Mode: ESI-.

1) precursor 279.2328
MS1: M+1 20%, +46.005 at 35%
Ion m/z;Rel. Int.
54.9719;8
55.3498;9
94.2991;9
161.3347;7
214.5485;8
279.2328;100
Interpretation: Tentative composition C18H31O2-. This scan alone may not settle the call. RT 10.9 min. Collision energy 30.

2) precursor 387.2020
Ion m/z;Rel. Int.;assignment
55.6039;21;
59.0139;100;C2H3O2-
162.2662;26;
186.1070;24;
228.3366;28;
387.2029;50;precursor
Interpretation: The ion is C19H31O8-. This scan alone may not settle the call. The spectrum may be mixed. RT 10.9 min. Collision energy 30.

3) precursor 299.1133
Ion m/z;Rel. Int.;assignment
59.0138;100;C2H3O2-
82.0875;47;
87.0086;98;C3H3O3-
101.0013;43;
113.0615;52;C6H9O2-
120.8604;39;
209.9377;43;
288.7830;44;
299.1130;67;precursor
Interpretation: Tentative composition C14H19O7-. The spectrum may be mixed. RT 10.9 min. Collision energy 30.

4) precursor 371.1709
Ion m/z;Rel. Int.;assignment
58.0815;28;
59.0139;100;C2H3O2-
87.0088;62;C3H3O3-
97.8913;29;
266.9404;28;
311.2219;32;
Interpretation: The ion is C18H27O8-. This scan alone may not settle the call. The spectrum may be mixed. RT 10.9 min. Collision energy 30.

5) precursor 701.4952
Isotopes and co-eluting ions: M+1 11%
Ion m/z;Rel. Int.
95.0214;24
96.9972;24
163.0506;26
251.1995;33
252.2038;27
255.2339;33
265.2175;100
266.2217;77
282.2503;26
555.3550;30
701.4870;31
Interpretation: The ion is C38H71NO8P-. What was isolated is the M+1 isotope of that ion. RT 10.9 min. Collision energy 30.

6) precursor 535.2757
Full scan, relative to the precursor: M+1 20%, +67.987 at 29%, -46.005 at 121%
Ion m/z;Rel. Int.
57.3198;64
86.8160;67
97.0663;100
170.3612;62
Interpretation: Tentative composition C25H43O12-. This ion alone may not settle the call. Much of the strong signal is not assigned to this ion. RT 10.9 min. Collision energy 30.

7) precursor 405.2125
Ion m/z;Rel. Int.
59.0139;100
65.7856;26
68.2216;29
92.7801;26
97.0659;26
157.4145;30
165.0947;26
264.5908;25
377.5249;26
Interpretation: Tentative composition C19H33O9-. Much of the strong signal is not assigned to this ion. The spectrum may be mixed. RT 10.9 min. Collision energy 30.

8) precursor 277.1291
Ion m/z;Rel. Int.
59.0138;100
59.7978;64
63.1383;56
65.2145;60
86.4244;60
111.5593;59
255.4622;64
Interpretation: The ion is C12H21O7-. This scan alone may not settle the call. Much of the strong signal is not assigned to this ion. The spectrum may be mixed. RT 10.9 min. Collision energy 30.

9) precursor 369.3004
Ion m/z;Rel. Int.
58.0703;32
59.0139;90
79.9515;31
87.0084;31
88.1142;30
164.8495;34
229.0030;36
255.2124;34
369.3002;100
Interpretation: The ion is C22H41O4-. The spectrum may be mixed. RT 10.9 min. Collision energy 30.

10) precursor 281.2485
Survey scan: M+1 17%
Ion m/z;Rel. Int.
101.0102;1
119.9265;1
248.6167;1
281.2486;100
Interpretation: Tentative composition C18H33O2-. This scan alone may not settle the call. RT 10.9 min. Collision energy 30.

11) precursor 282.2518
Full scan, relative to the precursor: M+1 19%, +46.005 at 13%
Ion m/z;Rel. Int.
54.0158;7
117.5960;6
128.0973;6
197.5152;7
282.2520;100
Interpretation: Tentative composition C18H33O2-. What was isolated is the M+1 isotope of that ion. RT 10.9 min. Collision energy 30.

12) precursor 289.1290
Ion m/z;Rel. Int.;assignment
59.0138;100;C2H3O2-
87.0087;10;C3H3O3-
204.9753;12;
228.9741;13;
289.1300;20;precursor
Interpretation: The ion is C13H21O7-. This scan alone may not settle the call. The spectrum may be mixed. RT 10.9 min. Collision energy 30.

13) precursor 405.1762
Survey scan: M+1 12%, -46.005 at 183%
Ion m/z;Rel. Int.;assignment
59.0139;100;C2H3O2-
86.3732;22;
164.9296;23;
385.5394;22;
Interpretation: The ion is C18H29O10-. This scan alone may not settle the call. RT 10.9 min. Collision energy 30.

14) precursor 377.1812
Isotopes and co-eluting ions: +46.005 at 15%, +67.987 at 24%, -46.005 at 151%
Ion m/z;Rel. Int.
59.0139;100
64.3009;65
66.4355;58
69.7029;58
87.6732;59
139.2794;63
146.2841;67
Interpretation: The ion is C17H29O9-. This scan alone may not settle the call. Much of the strong signal is not assigned to this ion. RT 10.9 min. Collision energy 30.

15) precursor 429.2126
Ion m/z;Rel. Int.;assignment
53.4027;22;
59.0138;100;C2H3O2-
79.7536;20;
92.3610;22;
127.0407;21;C6H7O3-
146.0602;22;
329.5322;23;
Interpretation: Tentative composition C21H33O9-. The spectrum may be mixed. RT 10.9 min. Collision energy 30.

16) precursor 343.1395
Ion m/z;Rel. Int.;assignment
59.0139;100;C2H3O2-
69.9642;37;
85.0293;34;C4H5O2-
103.0219;34;
284.2820;35;
Interpretation: Tentative composition C16H23O8-. The spectrum may be mixed. RT 10.9 min. Collision energy 30.

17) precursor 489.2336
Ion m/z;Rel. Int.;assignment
53.3725;48;
55.5263;41;
59.0139;100;C2H3O2-
71.1488;42;
87.0086;63;C3H3O3-
113.4597;61;
143.0722;49;C7H11O3-
Interpretation: Tentative composition C23H37O11-. This scan alone may not settle the call. The spectrum may be mixed. RT 10.9 min. Collision energy 30.

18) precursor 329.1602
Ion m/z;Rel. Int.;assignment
53.0415;20;
59.0137;100;C2H3O2-
87.0090;38;C3H3O3-
143.0719;30;C7H11O3-
329.1612;65;precursor
Interpretation: The ion is C16H25O7-. This scan alone may not settle the call. The spectrum may be mixed. RT 11.0 min. Collision energy 30.

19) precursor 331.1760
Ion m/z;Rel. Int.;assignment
59.0138;100;C2H3O2-
73.0292;10;C3H5O2-
246.1275;8;
271.1196;9;
331.1762;11;precursor
Interpretation: The ion is C16H27O7-. This scan alone may not settle the call. The spectrum may be mixed. RT 11.0 min. Collision energy 30.

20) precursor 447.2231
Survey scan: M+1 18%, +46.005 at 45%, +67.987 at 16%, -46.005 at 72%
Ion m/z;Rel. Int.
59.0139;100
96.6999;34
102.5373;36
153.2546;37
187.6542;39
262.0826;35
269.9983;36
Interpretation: Tentative composition C21H35O10-. Much of the strong signal is not assigned to this ion. RT 11.0 min. Collision energy 30.

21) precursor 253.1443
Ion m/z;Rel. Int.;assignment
152.0686;15;
156.4381;14;
209.1548;100;C13H21O2- (loss of CO2)
218.3340;18;
Interpretation: Likely formula C14H22O4 ([M-H]-, ion C14H21O4-). This scan alone may not settle the call. The spectrum may be mixed. RT 11.0 min. Collision energy 30.
Structure candidates for C14H22O4 [M-H]-, most likely first: 23% C=C1C(=O)OC(CCCCCCCC)C1C(=O)O; 3% 4-methyl-2-octyl-5-oxo-2H-furan-3-carboxylic acid, CCCCCCCCC1OC(=O)C(C)=C1C(=O)O; 74% none of these

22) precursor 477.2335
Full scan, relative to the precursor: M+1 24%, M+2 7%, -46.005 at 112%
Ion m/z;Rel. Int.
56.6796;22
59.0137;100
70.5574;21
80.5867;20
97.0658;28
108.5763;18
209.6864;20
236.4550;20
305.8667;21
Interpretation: The ion is C22H37O11-. Much of the strong signal is not assigned to this ion. RT 11.0 min. Collision energy 30.

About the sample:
Mass spectrometer: Thermo Orbitrap ID-X Tribrid
Preparation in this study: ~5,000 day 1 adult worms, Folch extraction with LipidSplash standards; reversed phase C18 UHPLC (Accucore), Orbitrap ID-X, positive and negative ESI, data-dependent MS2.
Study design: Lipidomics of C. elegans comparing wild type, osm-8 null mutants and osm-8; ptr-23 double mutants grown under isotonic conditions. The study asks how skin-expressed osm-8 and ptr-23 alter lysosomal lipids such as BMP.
Run type: pooled QC
Method: negative mode lipidomics, C18
Run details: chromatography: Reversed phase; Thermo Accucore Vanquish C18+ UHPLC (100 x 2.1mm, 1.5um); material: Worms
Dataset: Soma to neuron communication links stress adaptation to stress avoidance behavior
